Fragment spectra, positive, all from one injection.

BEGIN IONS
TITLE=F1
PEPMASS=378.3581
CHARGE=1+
50.074 3
52.023 4
57.071 33 C4H9+
59.050 6 C3H7O+
71.086 31 C5H11+
85.102 24 C6H13+
89.060 100
97.065 8 C6H9O+
133.086 18
151.097 67 C6H15O4+
154.181 5
254.002 4
344.428 5
361.331 10 C21H45O4+
368.897 5
END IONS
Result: Tentatively 2-[2-(2-pentadecoxyethoxy)ethoxy]ethanol, CCCCCCCCCCCCCCCOCCOCCOCCO or a related isomer (C21H44O4, [M+NH4]+). tR 6.9 min.
Structure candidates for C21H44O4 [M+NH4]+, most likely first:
- 2-[2-(2-pentadecoxyethoxy)ethoxy]ethanol, CCCCCCCCCCCCCCCOCCOCCOCCO 55%
- none of these 45%

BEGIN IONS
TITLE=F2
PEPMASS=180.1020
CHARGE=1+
59.961 3
73.926 3
74.019 2
79.055 2
102.942 3
105.992 3
107.098 3
116.972 22
121.065 5 C8H9O+
121.101 4 C9H13+
138.092 100 C8H12NO+
138.980 4
139.988 8
155.975 4
180.102 23 C10H14NO2+ (precursor)
END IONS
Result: Likely formula C10H13NO2 ([M+H]+, ion C10H14NO2+). tR 10.2 min.

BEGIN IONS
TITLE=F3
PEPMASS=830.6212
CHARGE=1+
57.034 100 C3H5O+
59.050 27 C3H7O+
63.922 5
66.910 5
99.081 11 C6H11O+
101.096 9 C6H13O+
115.076 15 C6H11O2+
117.091 7 C6H13O2+
157.122 27 C9H17O2+
269.963 6
407.781 6
503.595 6
518.839 6
637.495 6
682.688 6
709.885 6
END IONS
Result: Likely formula C42H84O14 ([M+NH4]+, ion C42H88NO14+). tR 6.1 min.
Structure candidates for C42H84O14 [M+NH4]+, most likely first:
- C=CCOC(C)COC(C)COC(C)COC(C)COC(C)COC(C)COC(C)COC(C)COC(C)COC(C)COC(C)COC(C)COC(C)CO (in silico) 15%
- C=CCOCC(C)OCC(C)OCC(C)OCC(C)OCC(C)OCC(C)OCC(C)OCC(C)OCC(C)OCC(C)OCC(C)OCC(C)OCC(C)O (in silico) 6%
- none of these 79%

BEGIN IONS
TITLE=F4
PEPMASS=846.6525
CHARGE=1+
57.070 9 C4H9+
59.050 100 C3H7O+
101.096 2
115.112 14 C7H15O+
117.091 9 C6H13O2+
173.154 17 C10H21O2+
END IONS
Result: Likely formula C43H88O14 ([M+NH4]+, ion C43H92NO14+). This scan alone may not settle the call. tR 6.6 min.

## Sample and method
Sample origin: Homo sapiens
Instrument: Q Exactive
Material: skin swab
Study: Pharm vs Control Skin study
